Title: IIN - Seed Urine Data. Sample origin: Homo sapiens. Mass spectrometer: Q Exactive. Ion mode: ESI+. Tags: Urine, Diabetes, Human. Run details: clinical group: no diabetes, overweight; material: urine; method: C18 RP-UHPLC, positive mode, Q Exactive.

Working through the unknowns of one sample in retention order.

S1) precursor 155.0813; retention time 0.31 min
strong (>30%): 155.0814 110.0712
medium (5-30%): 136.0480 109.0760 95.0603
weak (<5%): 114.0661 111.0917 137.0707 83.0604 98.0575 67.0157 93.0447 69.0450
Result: C7H11N2O2+; most likely C7H10N2O2 as [M+H]+. No structure assigned.

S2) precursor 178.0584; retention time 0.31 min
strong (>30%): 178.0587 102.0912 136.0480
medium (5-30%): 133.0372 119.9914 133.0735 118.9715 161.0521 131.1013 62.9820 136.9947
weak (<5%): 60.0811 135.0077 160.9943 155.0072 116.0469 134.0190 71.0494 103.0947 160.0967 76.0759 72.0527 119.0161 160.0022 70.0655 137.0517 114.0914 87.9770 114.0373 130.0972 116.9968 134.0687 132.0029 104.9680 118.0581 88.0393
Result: Ion formula probably C6H9N3NaO2+. A better scan would help confirm this.

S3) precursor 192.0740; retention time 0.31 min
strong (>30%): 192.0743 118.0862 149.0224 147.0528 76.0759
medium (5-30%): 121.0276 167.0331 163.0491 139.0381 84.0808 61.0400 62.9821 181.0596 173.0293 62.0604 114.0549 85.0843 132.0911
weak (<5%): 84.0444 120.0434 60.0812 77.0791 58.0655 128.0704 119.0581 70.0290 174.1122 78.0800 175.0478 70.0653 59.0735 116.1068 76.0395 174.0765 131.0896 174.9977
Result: The ion is C7H11N3NaO2+.

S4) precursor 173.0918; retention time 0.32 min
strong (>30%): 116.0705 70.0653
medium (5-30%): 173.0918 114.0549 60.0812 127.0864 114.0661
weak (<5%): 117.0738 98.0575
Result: [M+H]+ of C7H12N2O3; probably Glycyl-L-proline, NCC(=O)N1CCCC1C(=O)O or a near isomer. (p = 0.89).
Structure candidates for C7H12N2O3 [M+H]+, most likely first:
Glycyl-L-proline, NCC(=O)N1CCCC1C(=O)O 0.89
other 0.11
Peak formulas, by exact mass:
60.0812 = C3H10N+
70.0653 = C4H8N+
114.0549 = C5H8NO2+ (C2H5NO lost)
116.0705 = C5H10NO2+ (C2H3NO lost)
127.0864 = C6H11N2O+ (CH2O2 lost)
173.0918 = C7H13N2O3+ precursor

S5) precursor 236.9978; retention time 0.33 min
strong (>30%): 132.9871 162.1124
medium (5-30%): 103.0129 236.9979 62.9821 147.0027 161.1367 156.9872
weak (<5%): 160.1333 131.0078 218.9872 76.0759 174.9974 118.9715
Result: Reads as inorganic or metal-containing ion. A better scan would help confirm this. (p = 0.78)

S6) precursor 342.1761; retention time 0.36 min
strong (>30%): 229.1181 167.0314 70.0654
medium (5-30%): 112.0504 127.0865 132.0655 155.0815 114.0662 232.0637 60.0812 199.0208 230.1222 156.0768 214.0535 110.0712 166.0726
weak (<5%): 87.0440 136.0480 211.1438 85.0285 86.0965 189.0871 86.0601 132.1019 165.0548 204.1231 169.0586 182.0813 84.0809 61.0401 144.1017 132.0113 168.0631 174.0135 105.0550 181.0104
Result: Ion formula probably C14H24N5O5+. The call may need more than this one scan. (p = 0.62).
Structure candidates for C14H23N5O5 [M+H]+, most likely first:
CC(C)C(NC(=O)C(N)Cc1cnc[nH]1)C(=O)NC(CO)C(=O)O 0.26
other 0.74
Peak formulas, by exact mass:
60.0812 = C3H10N+
70.0654 = C4H8N+
85.0285 = C4H5O2+
86.0965 = C5H12N+
87.0440 = C4H7O2+
110.0712 = C5H8N3+
112.0504 = C4H6N3O+
114.0662 = C4H8N3O+
127.0865 = C6H11N2O+
132.0655 = C5H10NO3+
155.0815 = C7H11N2O2+
156.0768 = C6H10N3O2+
166.0726 = C6H8N5O+
167.0314 = C6H5N3O3+•
189.0871 = C7H13N2O4+
211.1438 = C11H19N2O2+
229.1181 = C10H17N2O4+

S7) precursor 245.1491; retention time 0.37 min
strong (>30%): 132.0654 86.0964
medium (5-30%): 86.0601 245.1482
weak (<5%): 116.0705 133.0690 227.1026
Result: [M+H]+ of C11H20N2O4; probably CC(C)CC(N)C(=O)N1CC(O)CC1C(=O)O or a near isomer. (p = 0.70).
Structure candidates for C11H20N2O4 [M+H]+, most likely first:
CC(C)CC(N)C(=O)N1CC(O)CC1C(=O)O 0.70
isoleucyl-hydroxyproline, CCC(C)C(N)C(=O)N1CC(O)CC1C(=O)O 0.13
other 0.17
Peak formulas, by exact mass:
86.0601 = C4H8NO+
86.0964 = C5H12N+
132.0654 = C5H10NO3+
245.1482 = C11H21N2O4+ precursor

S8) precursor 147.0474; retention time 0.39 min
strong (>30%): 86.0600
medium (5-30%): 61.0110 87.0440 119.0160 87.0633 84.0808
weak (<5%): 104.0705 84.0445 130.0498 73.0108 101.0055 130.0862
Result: The ion is C6H11O2S+. Another ion of the same compound would help confirm this. Much of the strong signal is not assigned to this ion.

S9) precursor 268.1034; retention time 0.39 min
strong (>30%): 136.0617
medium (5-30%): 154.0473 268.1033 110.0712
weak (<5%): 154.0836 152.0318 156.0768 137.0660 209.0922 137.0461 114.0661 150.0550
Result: Tentatively Adenosine, Nc1ncnc2c1ncn2C1OC(CO)C(O)C1O (C10H13N5O4, [M+H]+). (p = 0.70).
Structure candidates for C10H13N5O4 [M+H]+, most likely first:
Adenosine, Nc1ncnc2c1ncn2C1OC(CO)C(O)C1O 0.70
other 0.30
Peak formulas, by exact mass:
110.0712 = C5H8N3+
136.0617 = C5H6N5+
268.1033 = C10H14N5O4+ precursor

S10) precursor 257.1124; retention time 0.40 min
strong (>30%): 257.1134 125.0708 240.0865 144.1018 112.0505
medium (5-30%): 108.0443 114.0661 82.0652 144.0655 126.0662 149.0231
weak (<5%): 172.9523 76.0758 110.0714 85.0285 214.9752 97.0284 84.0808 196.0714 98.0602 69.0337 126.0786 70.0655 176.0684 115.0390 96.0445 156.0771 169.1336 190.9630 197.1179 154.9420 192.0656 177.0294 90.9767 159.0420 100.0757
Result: C11H17N2O5+; most likely C11H16N2O5 as [M+H]+. No structure assigned. (p = 0.80).
Structure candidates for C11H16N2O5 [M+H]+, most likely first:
1-(beta-Ribofuranosyl)-1,4-dihydronicotinamide, NC(=O)C1=CN(C2OC(CO)C(O)C2O)C=CC1 0.45
other 0.55
Peak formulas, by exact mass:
69.0337 = C4H5O+
76.0758 = C3H10NO+
82.0652 = C5H8N+
84.0808 = C5H10N+
85.0285 = C4H5O2+
97.0284 = C5H5O2+
98.0602 = C5H8NO+
108.0443 = C6H6NO+
125.0708 = C6H9N2O+
144.0655 = C6H10NO3+
144.1018 = C7H14NO2+
149.0231 = C8H5O3+
240.0865 = C11H14NO5+ (NH3 lost)
257.1134 = C11H17N2O5+ precursor

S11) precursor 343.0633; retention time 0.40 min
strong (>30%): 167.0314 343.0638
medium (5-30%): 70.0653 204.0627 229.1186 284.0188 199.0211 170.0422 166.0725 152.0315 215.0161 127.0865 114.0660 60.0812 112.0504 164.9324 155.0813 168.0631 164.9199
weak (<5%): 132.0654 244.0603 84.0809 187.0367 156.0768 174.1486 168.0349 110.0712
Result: Candidate ion formulas, none certain: C11H15N6O3S2+ (score 0.10, explains 81%). Losses from the precursor: C6H8O6 to 167.0314. Fragments with one fitting formula: 127.0865 C6H11N2O+, 114.0660 C4H8N3O+, 112.0504 C4H6N3O+, 70.0653 C4H8N+, 60.0812 C3H10N+.

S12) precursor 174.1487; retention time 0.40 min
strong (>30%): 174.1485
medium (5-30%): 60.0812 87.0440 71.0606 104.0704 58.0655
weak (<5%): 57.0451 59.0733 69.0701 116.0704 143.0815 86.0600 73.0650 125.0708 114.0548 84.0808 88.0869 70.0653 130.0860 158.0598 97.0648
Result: The ion is C9H20NO2+. A better scan would help confirm this. (p = 0.98).
Peak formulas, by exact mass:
58.0655 = C3H8N+
60.0812 = C3H10N+
69.0701 = C5H9+
70.0653 = C4H8N+
84.0808 = C5H10N+ (C4H10O2 lost)
86.0600 = C4H8NO+ (C5H12O lost)
87.0440 = C4H7O2+ (C5H13N lost)
104.0704 = C4H10NO2+ (C5H10 lost)
116.0704 = C5H10NO2+ (C4H10 lost)
174.1485 = C9H20NO2+ precursor

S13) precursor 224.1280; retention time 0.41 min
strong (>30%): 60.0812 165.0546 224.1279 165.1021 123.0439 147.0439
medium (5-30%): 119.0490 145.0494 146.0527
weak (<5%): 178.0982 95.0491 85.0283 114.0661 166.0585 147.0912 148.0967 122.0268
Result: [M]+ of C12H18NO3, probably tyrosine betaine, C[N+](C)(C)C(Cc1ccc(O)cc1)C(=O)O. (p = 0.73).
Structure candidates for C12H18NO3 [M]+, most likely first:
tyrosine betaine, C[N+](C)(C)C(Cc1ccc(O)cc1)C(=O)O 0.73
other 0.27
Peak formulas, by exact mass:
60.0812 = C3H10N+ protonated trimethylamine
95.0491 = C6H7O+ (piece *c1ccc(O)cc1)
119.0490 = C8H7O+
123.0439 = C7H7O2+
147.0439 = C9H7O2+ (C3H11NO lost)
165.0546 = C9H9O3+ (piece *C(Cc1ccc(O)cc1)C(=O)O)
224.1279 = C12H18NO3+ precursor

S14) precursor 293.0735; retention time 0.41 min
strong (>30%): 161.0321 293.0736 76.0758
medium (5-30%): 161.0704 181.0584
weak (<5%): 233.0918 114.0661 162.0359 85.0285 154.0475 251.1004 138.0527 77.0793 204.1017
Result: C11H14N2NaO6+; most likely C11H14N2O6 as [M+Na]+. No structure assigned. Another ion of the same compound would help confirm this. (p = 0.75).
Peak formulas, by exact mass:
76.0758 = C3H10NO+
161.0321 = C6H6N2NaO2+
161.0704 = C9H9N2O+
181.0584 = C6H10N2NaO3+
293.0736 = C11H14N2NaO6+ precursor

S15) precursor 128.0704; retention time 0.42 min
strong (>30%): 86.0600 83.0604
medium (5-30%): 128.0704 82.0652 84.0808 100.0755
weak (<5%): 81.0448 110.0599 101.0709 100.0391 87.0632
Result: C6H10NO2+; most likely C6H9NO2 as [M+H]+. No structure assigned. (p = 0.75).
Peak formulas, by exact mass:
82.0652 = C5H8N+ (CH2O2 lost)
84.0808 = C5H10N+ (CO2 lost)
86.0600 = C4H8NO+ (C2H2O lost)
100.0755 = C5H10NO+ (CO lost)
110.0599 = C6H8NO+ (H2O lost)
128.0704 = C6H10NO2+ precursor

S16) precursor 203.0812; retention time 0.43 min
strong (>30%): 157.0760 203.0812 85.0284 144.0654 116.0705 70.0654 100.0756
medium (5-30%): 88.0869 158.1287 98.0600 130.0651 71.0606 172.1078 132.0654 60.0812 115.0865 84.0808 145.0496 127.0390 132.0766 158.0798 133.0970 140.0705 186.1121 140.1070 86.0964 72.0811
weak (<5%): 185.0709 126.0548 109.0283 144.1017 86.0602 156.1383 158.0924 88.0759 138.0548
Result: The ion is C11H11N2O2+.
